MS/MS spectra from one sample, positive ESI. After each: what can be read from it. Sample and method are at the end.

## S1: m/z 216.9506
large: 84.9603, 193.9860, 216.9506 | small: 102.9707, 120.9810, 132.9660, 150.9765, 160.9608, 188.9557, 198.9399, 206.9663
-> Likely inorganic or metal-containing ion. Retention 0.6 min.

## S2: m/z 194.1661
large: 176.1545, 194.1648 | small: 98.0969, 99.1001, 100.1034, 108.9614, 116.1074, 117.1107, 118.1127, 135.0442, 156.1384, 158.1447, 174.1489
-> The ion is C9H22NO3+. The selected precursor is its M+2 isotope peak. Retention 0.7 min.

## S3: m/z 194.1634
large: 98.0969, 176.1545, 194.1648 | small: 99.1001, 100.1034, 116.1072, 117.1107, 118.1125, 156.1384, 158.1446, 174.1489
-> Neutral losses: H2O to 176.1545. By mass alone: 98.0969 C6H12N+. Retention 0.8 min.

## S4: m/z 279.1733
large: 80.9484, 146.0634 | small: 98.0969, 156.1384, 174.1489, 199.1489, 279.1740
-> Tentative formulas, best first: C12H27N2O3S+ 0.45. Retention 0.9 min.

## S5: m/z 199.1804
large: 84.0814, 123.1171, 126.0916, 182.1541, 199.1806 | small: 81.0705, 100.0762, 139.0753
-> Tentatively N-(2,2,6,6-tetramethylpiperidin-4-yl)acetamide, CC(=O)NC1CC(C)(C)NC(C)(C)C1 (C11H22N2O, [M+H]+). Retention 1.5 min.
Candidates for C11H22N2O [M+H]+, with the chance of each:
  N-(2,2,6,6-tetramethylpiperidin-4-yl)acetamide, CC(=O)NC1CC(C)(C)NC(C)(C)C1 51%
  none of these 49%
Annotated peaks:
  84.0814: C5H10N+
  100.0762: C5H10NO+
  123.1171: C9H15+
  126.0916: C7H12NO+
  182.1541: C11H20NO+
  199.1806: precursor

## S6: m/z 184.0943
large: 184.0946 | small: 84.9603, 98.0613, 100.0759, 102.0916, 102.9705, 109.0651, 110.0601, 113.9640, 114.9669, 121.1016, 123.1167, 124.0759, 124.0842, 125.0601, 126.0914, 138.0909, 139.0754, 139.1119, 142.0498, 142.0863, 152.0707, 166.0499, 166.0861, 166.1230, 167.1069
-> The ion is C7H15NNaO3+. Another ion of the same compound would help confirm this. Retention 1.5 min.

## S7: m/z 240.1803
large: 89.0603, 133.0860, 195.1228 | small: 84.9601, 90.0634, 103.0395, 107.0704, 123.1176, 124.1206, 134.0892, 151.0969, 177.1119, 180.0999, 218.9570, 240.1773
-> Likely 3,6,9,12-Tetraoxatetradecan-1-ol, CCOCCOCCOCCOCCO (C10H22O5, [M+NH4]+). Class: Organooxygen compounds. Retention 2.1 min.
Candidates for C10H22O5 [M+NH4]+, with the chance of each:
  3,6,9,12-Tetraoxatetradecan-1-ol, CCOCCOCCOCCOCCO 72%
  none of these 28%
Annotated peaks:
  89.0603: C4H9O2+
  103.0395: C4H7O3+
  107.0704: C4H11O3+ from *OCCOCCO
  151.0969: C6H15O4+ from *OCCOCCOCCO
  177.1119: C8H17O4+
  195.1228: C8H19O5+

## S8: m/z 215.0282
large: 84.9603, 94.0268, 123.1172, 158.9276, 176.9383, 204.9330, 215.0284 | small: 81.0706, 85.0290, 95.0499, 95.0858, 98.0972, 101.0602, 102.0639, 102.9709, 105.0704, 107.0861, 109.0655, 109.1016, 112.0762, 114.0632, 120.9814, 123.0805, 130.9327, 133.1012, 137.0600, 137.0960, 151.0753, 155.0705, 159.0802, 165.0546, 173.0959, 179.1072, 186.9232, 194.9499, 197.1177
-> No annotation. Retention 3.8 min.

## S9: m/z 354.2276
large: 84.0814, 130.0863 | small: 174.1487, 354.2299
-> Tentative composition C19H32NO5+. Retention 5.1 min.
Candidates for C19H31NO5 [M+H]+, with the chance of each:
  CCC1(OC(=O)C2CCN(C(=O)OC3(C)CCCC3)CC2)CCCO1 20%
  CC=CCCCCC(C)C(C)(O)C(=O)C(=O)N1CCCCC1C(=O)O 5%
  CCC1(OC(=O)C2CCCCN2C(=O)OC2CCCCC2)CCCO1 5%
  none of these 70%
Annotated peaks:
  84.0814: C5H10N+
  130.0863: C6H12NO2+
  354.2299: precursor

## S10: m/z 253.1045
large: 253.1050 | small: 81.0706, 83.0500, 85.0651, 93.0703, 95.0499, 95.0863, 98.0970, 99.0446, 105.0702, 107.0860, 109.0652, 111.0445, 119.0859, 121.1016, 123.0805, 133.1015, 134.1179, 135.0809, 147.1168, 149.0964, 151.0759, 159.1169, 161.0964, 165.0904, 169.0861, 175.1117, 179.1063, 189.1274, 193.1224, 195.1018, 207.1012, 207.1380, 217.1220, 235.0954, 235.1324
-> Ion C11H18NaO5+, likely [M+Na]+ of C11H18O5; structure open. A better scan would help confirm this. Retention 5.2 min.
Annotated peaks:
  81.0706: C6H9+
  83.0500: C5H7O+
  85.0651: C5H9O+
  93.0703: C7H9+
  95.0499: C6H7O+
  95.0863: C7H11+
  99.0446: C5H7O2+
  105.0702: C8H9+
  107.0860: C8H11+
  109.0652: C7H9O+
  111.0445: C6H7O2+
  119.0859: C9H11+
  121.1016: C9H13+
  123.0805: C8H11O+
  133.1015: C10H13+
  135.0809: C9H11O+
  149.0964: C10H13O+
  151.0759: C9H11O2+
  161.0964: C11H13O+
  169.0861: C9H13O3+
  179.1063: C11H15O2+
  195.1018: C11H15O3+
  235.0954: C11H16NaO4+
  253.1050: precursor

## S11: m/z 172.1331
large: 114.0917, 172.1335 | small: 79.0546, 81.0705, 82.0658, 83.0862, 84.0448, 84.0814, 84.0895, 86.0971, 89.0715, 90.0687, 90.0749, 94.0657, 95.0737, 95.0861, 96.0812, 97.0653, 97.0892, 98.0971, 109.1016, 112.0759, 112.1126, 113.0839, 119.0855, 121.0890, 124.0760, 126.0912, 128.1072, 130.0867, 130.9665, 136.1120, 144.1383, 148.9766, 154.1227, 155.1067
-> Ion C9H18NO2+, likely [M+H]+ of C9H17NO2; structure open. Retention 5.5 min.
Annotated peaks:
  79.0546: C6H7+
  81.0705: C6H9+
  82.0658: C5H8N+
  83.0862: C6H11+
  84.0448: C4H6NO+
  84.0814: C5H10N+
  86.0971: C5H12N+
  94.0657: C6H8N+
  95.0861: C7H11+
  96.0812: C6H10N+
  98.0971: C6H12N+
  109.1016: C8H13+
  112.0759: C6H10NO+
  112.1126: C7H14N+
  114.0917: C6H12NO+
  119.0855: C9H11+
  124.0760: C7H10NO+
  130.0867: C6H12NO2+
  136.1120: C9H14N+
  144.1383: C8H18NO+
  154.1227: C9H16NO+
  155.1067: C9H15O2+
  172.1335: precursor

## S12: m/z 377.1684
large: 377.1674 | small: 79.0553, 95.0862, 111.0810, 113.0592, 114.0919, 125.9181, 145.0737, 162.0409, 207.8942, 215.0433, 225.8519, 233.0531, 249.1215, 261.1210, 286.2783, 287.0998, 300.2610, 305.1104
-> Ion C17H26N2NaO6+, likely [M+Na]+ of C17H26N2O6; structure open. Retention 5.6 min.

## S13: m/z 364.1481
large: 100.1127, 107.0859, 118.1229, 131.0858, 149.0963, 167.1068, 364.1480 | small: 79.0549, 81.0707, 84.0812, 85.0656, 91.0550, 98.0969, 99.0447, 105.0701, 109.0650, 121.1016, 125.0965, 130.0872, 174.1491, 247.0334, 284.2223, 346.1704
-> By mass alone: 174.1491 C9H20NO2+, 149.0963 C10H13O+, 131.0858 C10H11+, 121.1016 C9H13+, 118.1229 C6H16NO+, 109.0650 C7H9O+, 107.0859 C8H11+, 105.0701 C8H9+, 100.1127 C6H14N+, 85.0656 C5H9O+, 79.0549 C6H7+. Retention 5.6 min.

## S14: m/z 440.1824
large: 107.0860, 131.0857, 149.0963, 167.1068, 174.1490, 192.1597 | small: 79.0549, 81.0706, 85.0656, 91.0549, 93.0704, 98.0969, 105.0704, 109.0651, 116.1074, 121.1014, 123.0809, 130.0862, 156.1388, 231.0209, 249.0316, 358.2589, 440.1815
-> By mass alone: 174.1490 C9H20NO2+, 156.1388 C9H18NO+, 149.0963 C10H13O+, 131.0857 C10H11+, 121.1014 C9H13+, 109.0651 C7H9O+, 107.0860 C8H11+, 105.0704 C8H9+, 85.0656 C5H9O+, 79.0549 C6H7+. Tentative formulas, best first: C21H31NO7P+ 0.13. Retention 5.7 min.

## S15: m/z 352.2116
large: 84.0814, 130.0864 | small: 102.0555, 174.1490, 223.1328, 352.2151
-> Ion C19H30NO5+, likely [M+H]+ of C19H29NO5; structure open. Class: Carboxylic acids and derivatives. Retention 5.8 min.
Annotated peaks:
  84.0814: C5H10N+
  130.0864: C6H12NO2+
  223.1328: C13H19O3+
  352.2151: precursor

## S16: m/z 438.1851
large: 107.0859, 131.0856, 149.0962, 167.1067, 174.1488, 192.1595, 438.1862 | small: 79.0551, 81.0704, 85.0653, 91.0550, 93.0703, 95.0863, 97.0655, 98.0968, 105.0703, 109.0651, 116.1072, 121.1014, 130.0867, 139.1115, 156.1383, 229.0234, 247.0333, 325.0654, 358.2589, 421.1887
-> By mass alone: 156.1383 C9H18NO+, 149.0962 C10H13O+, 131.0856 C10H11+, 130.0867 C6H12NO2+, 121.1014 C9H13+, 109.0651 C7H9O+, 107.0859 C8H11+, 105.0703 C8H9+, 98.0968 C6H12N+, 85.0653 C5H9O+. Tentative formulas, best first: C24H28N3O3S+ 0.10. Retention 5.8 min.

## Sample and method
Source given for the study: environmental samples
Acquired on: Q Exactive
Preparation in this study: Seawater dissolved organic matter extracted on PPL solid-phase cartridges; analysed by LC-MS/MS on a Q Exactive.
Extract: PPL solid phase extraction
Setting: coastal survey (MBHUI)
Material: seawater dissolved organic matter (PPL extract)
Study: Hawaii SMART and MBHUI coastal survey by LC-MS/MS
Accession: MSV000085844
